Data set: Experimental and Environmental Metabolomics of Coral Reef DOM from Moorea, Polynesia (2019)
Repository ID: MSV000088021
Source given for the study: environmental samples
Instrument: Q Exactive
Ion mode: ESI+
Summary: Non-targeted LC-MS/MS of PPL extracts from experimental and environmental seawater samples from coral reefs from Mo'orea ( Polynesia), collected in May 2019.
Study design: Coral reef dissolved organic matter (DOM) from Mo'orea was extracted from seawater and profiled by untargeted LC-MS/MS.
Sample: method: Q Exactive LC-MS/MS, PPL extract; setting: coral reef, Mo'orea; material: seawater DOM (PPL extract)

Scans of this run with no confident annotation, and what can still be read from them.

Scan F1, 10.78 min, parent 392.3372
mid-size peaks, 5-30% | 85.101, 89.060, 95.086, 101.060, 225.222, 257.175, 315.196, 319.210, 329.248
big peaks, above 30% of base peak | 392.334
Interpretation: Small ions: 101.060 C5H9O2+, 95.086 C7H11+, 89.060 C4H9O2+, 85.101 C6H13+. Commonly read as 89.060 (polyethylene glycol unit), though other structures fit. Candidate ion formulas, none certain: C21H46NO5+ (73% of fragment height).

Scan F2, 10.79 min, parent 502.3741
mid-size peaks, 5-30% | 85.101 [C6H13+], 177.112, 247.206 [C17H27O+], 485.348 [C27H49O7+]
big peaks, above 30% of base peak | 89.060, 121.065 [C8H9O+], 133.086, 165.091 [C10H13O2+], 291.232, 359.207 [C18H31O7+]
Interpretation: [M+NH4]+ of C27H48O7; a weak lead is CCCCCCCCCc1ccc(OCCOCCOCCOCCOCCOCCO)cc1 or something close to it. Likely class: Benzene and substituted derivatives.
Candidates for C27H48O7 [M+NH4]+, with the chance of each: CCCCCCC(C)(C)c1ccc(OCCOCCOCCOCCOCCOCCO)cc1, p=0.21; CCCCCCCCCc1ccc(OCCOCCOCCOCCOCCOCCO)cc1, p=0.14; none of these, p=0.65

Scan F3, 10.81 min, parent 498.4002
mid-size peaks, 5-30% | 87.044 [C4H7O2+], 131.107 [C7H15O2+], 141.164 [C10H21+], 177.112 [C8H17O4+], 229.217 [C14H29O2+], 273.243 [C16H33O3+], 481.374 [C25H53O8+]
big peaks, above 30% of base peak | 85.101 [C6H13+], 89.060 [C4H9O2+], 133.086 [C6H13O3+]
Interpretation: [M+NH4]+ of C25H52O8; a weak lead is CCCCCCCCCCCOCCOCCOCCOCCOCCOCCOCCO or something close to it. Likely class: Organooxygen compounds.

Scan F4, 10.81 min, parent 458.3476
mid-size peaks, 5-30% | 85.101 [C6H13+], 209.117 [C12H17O3+], 247.206 [C17H27O+], 291.232, 441.322 [C25H45O6+]
big peaks, above 30% of base peak | 89.060, 121.065 [C8H9O+], 133.086, 165.091 [C10H13O2+], 315.181 [C16H27O6+]
Interpretation: [M+NH4]+ of C25H44O6; a weak lead is CCCCCCCCCc1ccc(OCCOCCOCCOCCOCCO)cc1 or something close to it. Likely class: Benzene and substituted derivatives.
Candidates for C25H44O6 [M+NH4]+, with the chance of each: CCCCCCC(C)(C)c1ccc(OCCOCCOCCOCCOCCO)cc1, p=0.28; CCCCCCCCCc1ccc(OCCOCCOCCOCCOCCO)cc1, p=0.14; none of these, p=0.58

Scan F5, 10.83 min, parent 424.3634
mid-size peaks, 5-30% | 103.075 [C5H11O2+], 117.091 [C6H13O2+], 229.216 [C14H29O2+], 273.243, 291.253 [C16H35O4+], 407.337 [C22H47O6+]
big peaks, above 30% of base peak | 85.101 [C6H13+], 89.060, 133.086, 151.097 [C6H15O4+]
Interpretation: Likely Laureth-5, CCCCCCCCCCCCOCCOCCOCCOCCOCCO or a close isomer (C22H46O6, [M+NH4]+). Likely class: Organooxygen compounds.

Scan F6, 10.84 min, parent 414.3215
mid-size peaks, 5-30% | 85.101 [C6H13+], 93.070 [C7H9+], 133.086, 209.117 [C12H17O3+], 397.296 [C23H41O5+]
big peaks, above 30% of base peak | 89.060, 121.065 [C8H9O+], 165.091 [C10H13O2+], 221.154 [C14H21O2+], 271.154 [C14H23O5+]
Interpretation: Ion C23H44NO5+, likely [M+NH4]+ of C23H40O5; structure open.
Candidates for C23H40O5 [M+NH4]+, with the chance of each: CCCCCCC(C)(C)c1ccc(OCCOCCOCCOCCO)cc1, p=0.30; none of these, p=0.70

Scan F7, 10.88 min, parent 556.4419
small peaks, below 5% | 117.091 [C6H13O2+]
mid-size peaks, 5-30% | 87.044 [C4H7O2+], 103.075 [C5H11O2+], 177.112 [C8H17O4+], 229.217 [C14H29O2+], 243.232 [C15H31O2+], 371.228 [C16H35O9+]
big peaks, above 30% of base peak | 85.101 [C6H13+], 89.060 [C4H9O2+], 133.086 [C6H13O3+]
Interpretation: [M+NH4]+ of C28H58O9; a weak lead is Octaethylene glycol monododecyl ether, CCCCCCCCCCCCOCCOCCOCCOCCOCCOCCOCCOCCO or something close to it. Likely class: Organooxygen compounds.
Candidates for C28H58O9 [M+NH4]+, with the chance of each: Octaethylene glycol monododecyl ether, CCCCCCCCCCCCOCCOCCOCCOCCOCCOCCOCCOCCO, p=0.56; none of these, p=0.44

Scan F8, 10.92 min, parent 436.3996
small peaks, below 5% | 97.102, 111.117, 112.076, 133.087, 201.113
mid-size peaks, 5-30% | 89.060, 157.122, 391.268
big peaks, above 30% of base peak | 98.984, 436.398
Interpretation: Ion formula probably C24H54NO5+. This spectrum alone may not be enough to confirm it. Much of the strong signal is not assigned to this ion.

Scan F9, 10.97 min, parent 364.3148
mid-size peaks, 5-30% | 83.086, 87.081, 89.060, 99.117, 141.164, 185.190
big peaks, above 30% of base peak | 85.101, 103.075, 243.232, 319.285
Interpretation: Small ions: 141.164 C10H21+, 103.075 C5H11O2+, 99.117 C7H15+, 89.060 C4H9O2+, 87.081 C5H11O+, 85.101 C6H13+, 83.086 C6H11+. Commonly read as 89.060 (polyethylene glycol unit), though other structures fit.

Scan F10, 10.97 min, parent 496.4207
small peaks, below 5% | 117.091
mid-size peaks, 5-30% | 85.101 [C6H13+], 177.112, 257.248 [C16H33O2+], 283.175 [C12H27O7+], 301.274
big peaks, above 30% of base peak | 89.060, 133.086, 451.363 [C24H51O7+], 496.421 [C26H58NO7+ (precursor)]
Interpretation: [M+NH4]+ of C26H54O7; a weak lead is 3,6,9,12,15,18-Hexaoxadotriacontan-1-ol, CCCCCCCCCCCCCCOCCOCCOCCOCCOCCOCCO or something close to it. Likely class: Organooxygen compounds.
Candidates for C26H54O7 [M+NH4]+, with the chance of each: 3,6,9,12,15,18-Hexaoxadotriacontan-1-ol, CCCCCCCCCCCCCCOCCOCCOCCOCCOCCOCCO, p=0.60; none of these, p=0.40

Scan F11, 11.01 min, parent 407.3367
small peaks, below 5% | 83.086 [C6H11+], 87.044 [C4H7O2+], 177.113
mid-size peaks, 5-30% | 111.117 [C8H15+], 167.034, 239.149 [C10H23O6+]
big peaks, above 30% of base peak | 85.101 [C6H13+], 89.060, 133.086, 149.024
Interpretation: [M+H]+ of C22H46O6; a weak lead is Laureth-5, CCCCCCCCCCCCOCCOCCOCCOCCOCCO or something close to it. Likely class: Organooxygen compounds.
Candidates for C22H46O6 [M+H]+, with the chance of each: Laureth-5, CCCCCCCCCCCCOCCOCCOCCOCCOCCO, p=0.28; CCCCCCCCC(C)CCOCCOCCOCCOCCOCCO, p=0.04; none of these, p=0.68

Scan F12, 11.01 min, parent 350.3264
small peaks, below 5% | 93.070 [C7H9+], 309.226
mid-size peaks, 5-30% | 87.044 [C4H7O2+], 101.060 [C5H9O2+], 107.070 [C4H11O3+], 133.086, 333.300 [C19H41O4+]
big peaks, above 30% of base peak | 85.101 [C6H13+], 89.060, 151.097 [C6H15O4+]
Interpretation: [M+NH4]+ of C19H40O4; a weak lead is 2-[2-(2-tridecoxyethoxy)ethoxy]ethanol, CCCCCCCCCCCCCOCCOCCOCCO or something close to it. Likely class: Organooxygen compounds.
Candidates for C19H40O4 [M+NH4]+, with the chance of each: 2-[2-(2-tridecoxyethoxy)ethoxy]ethanol, CCCCCCCCCCCCCOCCOCCOCCO, p=0.56; none of these, p=0.44

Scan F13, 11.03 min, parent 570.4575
mid-size peaks, 5-30% | 87.081 [C5H11O+], 103.075 [C5H11O2+], 131.107 [C7H15O2+], 177.112 [C8H17O4+], 229.216 [C14H29O2+], 301.274 [C18H37O3+]
big peaks, above 30% of base peak | 85.101 [C6H13+], 89.060 [C4H9O2+], 133.086 [C6H13O3+], 243.232 [C15H31O2+]
Interpretation: Ion C29H64NO9+, likely [M+NH4]+ of C29H60O9; structure open. Likely class: Organooxygen compounds.
Candidates for C29H60O9 [M+NH4]+, with the chance of each: CCCCCCCCCCCCCOCCOCCOCCOCCOCCOCCOCCOCCO, p=0.24; CCCCCCCCCCCCOCCOCCOCCOCCOCCOCCOCCOCCOC, p=0.04; CC(C)CCCCCCCCCCOCCOCCOCCOCCOCCOCCOCCOCCO, p=0.03; none of these, p=0.69

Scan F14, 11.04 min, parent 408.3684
mid-size peaks, 5-30% | 131.107 [C7H15O2+], 133.086, 195.123 [C8H19O5+], 229.216, 243.232, 287.259, 408.369 [C22H50NO5+ (precursor)]
big peaks, above 30% of base peak | 85.101 [C6H13+], 89.060, 363.311 [C20H43O5+]
Interpretation: Ion formula probably C22H50NO5+.
Candidates for C22H46O5 [M+NH4]+, with the chance of each: 1-[2-[2-[2-(2-ethoxyethoxy)ethoxy]ethoxy]ethoxy]dodecane, CCCCCCCCCCCCOCCOCCOCCOCCOCC, p=0.09; 2-[2-[2-(2-tetradecoxyethoxy)ethoxy]ethoxy]ethanol, CCCCCCCCCCCCCCOCCOCCOCCOCCO, p=0.05; none of these, p=0.86

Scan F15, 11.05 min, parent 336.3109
mid-size peaks, 5-30% | 87.081 [C5H11O+], 99.117 [C7H15+], 103.075 [C5H11O2+], 141.164 [C10H21+], 243.232 [C15H31O2+], 319.285 [C18H39O4+]
big peaks, above 30% of base peak | 85.101 [C6H13+], 89.060, 133.086, 151.097 [C6H15O4+]
Interpretation: [M+NH4]+ of C18H38O4; a weak lead is Triethylene Glycol Monododecyl Ether, CCCCCCCCCCCCOCCOCCOCCO or something close to it. Likely class: Organooxygen compounds.

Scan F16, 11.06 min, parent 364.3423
mid-size peaks, 5-30% | 87.081 [C5H11O+], 90.063, 151.097 [C6H15O4+], 201.112, 323.240
big peaks, above 30% of base peak | 85.101 [C6H13+], 89.060, 103.075 [C5H11O2+], 243.232, 319.285 [C18H39O4+]
Interpretation: Ion C20H46NO4+, likely [M+NH4]+ of C20H42O4; structure open.
Candidates for C20H42O4 [M+NH4]+, with the chance of each: 2-[2-(2-tetradecoxyethoxy)ethoxy]ethanol, CCCCCCCCCCCCCCOCCOCCOCCO, p=0.11; none of these, p=0.89

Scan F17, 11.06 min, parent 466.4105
small peaks, below 5% | 83.086 [C6H11+], 147.102 [C7H15O3+]
mid-size peaks, 5-30% | 85.101 [C6H13+], 87.044 [C4H7O2+], 131.107 [C7H15O2+], 287.258, 421.353 [C23H49O6+], 466.409 [C25H56NO6+ (precursor)]
big peaks, above 30% of base peak | 89.060, 229.216 [C14H29O2+]
Interpretation: Ion C25H56NO6+, likely [M+NH4]+ of C25H52O6; structure open.

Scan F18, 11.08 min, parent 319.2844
mid-size peaks, 5-30% | 83.086 [C6H11+], 87.081 [C5H11O+], 99.117 [C7H15+], 103.075 [C5H11O2+], 133.086, 151.097 [C6H15O4+], 175.058, 189.074
big peaks, above 30% of base peak | 85.101 [C6H13+], 89.060
Interpretation: [M+H]+ of C18H38O4; a weak lead is Triethylene Glycol Monododecyl Ether, CCCCCCCCCCCCOCCOCCOCCO or something close to it. Likely class: Organooxygen compounds.

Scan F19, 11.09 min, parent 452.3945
mid-size peaks, 5-30% | 87.044 [C4H7O2+], 167.034, 273.243, 435.369 [C24H51O6+]
big peaks, above 30% of base peak | 85.101 [C6H13+], 89.060, 133.086, 149.024, 239.149 [C10H23O6+], 407.338 [C22H47O6+]
Interpretation: Composition C24H54NO6+; not identified further. Likely class: Organooxygen compounds.

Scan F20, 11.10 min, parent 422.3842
mid-size peaks, 5-30% | 87.081 [C5H11O+], 133.086, 145.123 [C8H17O2+], 209.139 [C9H21O5+]
big peaks, above 30% of base peak | 85.101 [C6H13+], 89.060, 103.075 [C5H11O2+], 117.091 [C6H13O2+], 243.232, 377.327 [C21H45O5+]
Interpretation: Ion C23H52NO5+, likely [M+NH4]+ of C23H48O5; structure open.
Candidates for C23H48O5 [M+NH4]+, with the chance of each: 2-[2-[2-(2-pentadecoxyethoxy)ethoxy]ethoxy]ethanol, CCCCCCCCCCCCCCCOCCOCCOCCOCCO, p=0.17; none of these, p=0.83

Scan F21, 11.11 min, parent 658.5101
small peaks, below 5% | 221.138 [C10H21O5+], 223.064
mid-size peaks, 5-30% | 85.101 [C6H13+], 87.044 [C4H7O2+], 177.112 [C8H17O4+], 299.062, 355.071, 459.281 [C20H43O11+]
big peaks, above 30% of base peak | 89.060 [C4H9O2+], 133.086 [C6H13O3+]
Interpretation: Ion C33H72NO11+, likely [M+NH4]+ of C33H68O11; structure open. Likely class: Organooxygen compounds.
Candidates for C33H68O11 [M+NH4]+, with the chance of each: C13-Alcohol-10-ethoxylate, CCCCCCCCCCCCCOCCOCCOCCOCCOCCOCCOCCOCCOCCOCCO, p=0.23; CCCCCCCCCCCC(C)OCCOCCOCCOCCOCCOCCOCCOCCOCCOCCO, p=0.20; CC(C)CCCCCCCCCCOCCOCCOCCOCCOCCOCCOCCOCCOCCOCCO, p=0.05; none of these, p=0.52

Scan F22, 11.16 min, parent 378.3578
mid-size peaks, 5-30% | 86.105, 87.044 [C4H7O2+], 90.063, 97.101 [C7H13+], 131.107 [C7H15O2+], 147.102 [C7H15O3+], 257.248, 333.300 [C19H41O4+]
big peaks, above 30% of base peak | 85.101 [C6H13+], 89.060
Interpretation: [M+NH4]+ of C21H44O4; a weak lead is 2-[2-(2-pentadecoxyethoxy)ethoxy]ethanol, CCCCCCCCCCCCCCCOCCOCCOCCO or something close to it. Likely class: Organooxygen compounds.
Candidates for C21H44O4 [M+NH4]+, with the chance of each: 2-[2-(2-pentadecoxyethoxy)ethoxy]ethanol, CCCCCCCCCCCCCCCOCCOCCOCCO, p=0.28; none of these, p=0.72

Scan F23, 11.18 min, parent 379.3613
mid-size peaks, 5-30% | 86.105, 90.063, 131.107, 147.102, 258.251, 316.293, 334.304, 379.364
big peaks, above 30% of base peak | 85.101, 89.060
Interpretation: [M+NH4]+ of C21H44O4; a weak lead is 2-[2-(2-pentadecoxyethoxy)ethoxy]ethanol, CCCCCCCCCCCCCCCOCCOCCOCCO or something close to it. The selected precursor is its M+1 isotope peak.

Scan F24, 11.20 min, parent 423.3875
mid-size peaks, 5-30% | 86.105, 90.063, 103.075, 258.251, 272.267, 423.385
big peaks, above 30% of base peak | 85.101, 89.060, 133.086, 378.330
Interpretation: Ion C23H52NO5+, likely [M+NH4]+ of C23H48O5; structure open. The selected precursor is its M+1 isotope peak.

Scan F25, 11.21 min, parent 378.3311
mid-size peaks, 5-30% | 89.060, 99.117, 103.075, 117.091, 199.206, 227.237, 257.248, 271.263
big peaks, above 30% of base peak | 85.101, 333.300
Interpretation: Small ions: 117.091 C6H13O2+, 103.075 C5H11O2+, 99.117 C7H15+, 89.060 C4H9O2+, 85.101 C6H13+. Commonly read as 89.060 (polyethylene glycol unit), though other structures fit.

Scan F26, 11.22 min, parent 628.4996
mid-size peaks, 5-30% | 87.044 [C4H7O2+], 97.101 [C7H13+], 117.091 [C6H13O2+], 131.107 [C7H15O2+], 133.086 [C6H13O3+], 177.112 [C8H17O4+], 257.248 [C16H33O2+], 301.274 [C18H37O3+]
big peaks, above 30% of base peak | 85.101 [C6H13+], 89.060 [C4H9O2+]
Interpretation: [M+NH4]+ of C32H66O10; a weak lead is CCCCCCCCCCCCCCOCCOCCOCCOCCOCCOCCOCCOCCOCCO or something close to it. Likely class: Organooxygen compounds.

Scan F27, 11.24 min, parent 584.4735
mid-size peaks, 5-30% | 97.101 [C7H13+], 111.117 [C8H15+], 117.091 [C6H13O2+], 131.107 [C7H15O2+], 133.086 [C6H13O3+], 177.112 [C8H17O4+], 257.248 [C16H33O2+], 301.274 [C18H37O3+]
big peaks, above 30% of base peak | 85.101 [C6H13+], 89.060 [C4H9O2+]
Interpretation: [M+NH4]+ of C30H62O9; a weak lead is CCCCCCCCOCCOCCOCCOCCOCCOCCOCCOCCOCCCCCC or something close to it. Likely class: Organooxygen compounds.

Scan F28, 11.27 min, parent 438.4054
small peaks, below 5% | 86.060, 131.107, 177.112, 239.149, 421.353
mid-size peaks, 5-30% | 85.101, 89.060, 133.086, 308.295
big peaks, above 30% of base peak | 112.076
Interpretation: Small ions: 133.086 C6H13O3+, 112.076 C6H10NO+, 89.060 C4H9O2+, 85.101 C6H13+. Commonly read as 89.060 (polyethylene glycol unit), though other structures fit. Candidate ion formulas, none certain: C26H52N3O2+ (81% of fragment height).

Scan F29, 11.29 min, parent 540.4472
mid-size peaks, 5-30% | 87.044 [C4H7O2+], 97.101 [C7H13+], 111.117 [C8H15+], 117.091 [C6H13O2+], 131.107 [C7H15O2+], 133.086, 257.248 [C16H33O2+], 301.274
big peaks, above 30% of base peak | 85.101 [C6H13+], 89.060
Interpretation: [M+NH4]+ of C28H58O8; a weak lead is CCCCCCCCCCCCCCOCCOCCOCCOCCOCCOCCOCCO or something close to it. Likely class: Organooxygen compounds.
Candidates for C28H58O8 [M+NH4]+, with the chance of each: CCCCCCCCCCCCCCOCCOCCOCCOCCOCCOCCOCCO, p=0.16; CCCCCCCCCCCCOCC(C)OCC(C)OCCOCCOCCOCCOCCO, p=0.06; none of these, p=0.78

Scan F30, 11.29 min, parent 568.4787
mid-size peaks, 5-30% | 87.044 [C4H7O2+], 97.101 [C7H13+], 131.107 [C7H15O2+], 133.086, 301.274 [C18H37O3+], 315.290, 568.478 [C30H66NO8+ (precursor)]
big peaks, above 30% of base peak | 85.101 [C6H13+], 89.060, 257.248 [C16H33O2+]
Interpretation: [M+NH4]+ of C30H62O8; a weak lead is CCCCCCCCCCCCOCC(C)OCC(C)OCC(C)OCC(C)OCCOCCOCCO or something close to it. Likely class: Organooxygen compounds.
